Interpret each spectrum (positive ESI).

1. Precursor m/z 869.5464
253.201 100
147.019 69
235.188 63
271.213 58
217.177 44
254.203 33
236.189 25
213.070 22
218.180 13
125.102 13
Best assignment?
Unassigned. RT 5.0 min.

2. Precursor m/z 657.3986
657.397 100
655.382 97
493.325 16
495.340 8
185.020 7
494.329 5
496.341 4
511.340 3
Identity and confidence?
Ion C36H58NaO9+, likely [M+Na]+ of C36H58O9; structure open. RT 4.3 min.

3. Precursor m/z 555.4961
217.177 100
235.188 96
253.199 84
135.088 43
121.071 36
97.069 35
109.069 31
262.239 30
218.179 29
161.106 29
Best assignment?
No confident match or formula. RT 7.5 min.

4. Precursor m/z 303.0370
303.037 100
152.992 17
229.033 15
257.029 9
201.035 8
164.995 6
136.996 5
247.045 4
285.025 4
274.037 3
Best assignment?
Precursor loses H2O to 285.025. RT 3.1 min.

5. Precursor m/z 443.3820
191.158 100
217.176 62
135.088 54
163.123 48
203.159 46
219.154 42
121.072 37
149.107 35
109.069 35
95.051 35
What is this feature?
No confident match or formula. RT 6.2 min.

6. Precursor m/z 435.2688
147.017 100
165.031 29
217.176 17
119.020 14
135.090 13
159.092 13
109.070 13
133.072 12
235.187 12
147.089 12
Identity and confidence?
Fragments with one fitting formula: 159.092 C10H11N2+. RT 4.7 min.

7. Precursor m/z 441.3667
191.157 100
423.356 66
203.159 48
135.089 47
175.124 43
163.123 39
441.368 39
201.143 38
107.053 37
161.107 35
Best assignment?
Precursor loses H2O to 423.356. Fragments with one fitting formula: 163.123 C10H15N2+, 161.107 C10H13N2+. RT 6.9 min.

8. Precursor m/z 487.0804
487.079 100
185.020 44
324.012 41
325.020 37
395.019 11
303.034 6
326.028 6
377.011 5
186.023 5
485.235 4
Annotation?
Tentative composition C18H20ClF3N4NaO3S+. RT 3.0 min.
Fragment ions: 326.028 C12H9ClF3N3NaO+ (C6H11NO2S lost); 487.079 C18H20ClF3N4NaO3S+ precursor

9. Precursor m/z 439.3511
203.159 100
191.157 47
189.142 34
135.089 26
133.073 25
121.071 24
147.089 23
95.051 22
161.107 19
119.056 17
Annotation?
Fragments with one fitting formula: 161.107 C10H13N2+. RT 4.1 min.

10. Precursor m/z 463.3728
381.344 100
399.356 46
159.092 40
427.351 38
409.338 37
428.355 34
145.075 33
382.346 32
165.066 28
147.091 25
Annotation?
Precursor loses 2 H2O to 427.351, CH2O2 + H2O to 399.356. Fragments with one fitting formula: 159.092 C10H11N2+. RT 6.6 min.

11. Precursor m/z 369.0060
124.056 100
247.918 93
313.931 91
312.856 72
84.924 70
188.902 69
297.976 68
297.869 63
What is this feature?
Likely inorganic or metal-containing ion. RT 9.7 min.

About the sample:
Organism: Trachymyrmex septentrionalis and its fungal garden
Acquired on: impact HD
Sample metadata: material: fungus garden; chamber: bottom; latitude and longitude as deposited: 34.92 N, 79.35 W; extract: dichloromethane:methanol 2:1
Title: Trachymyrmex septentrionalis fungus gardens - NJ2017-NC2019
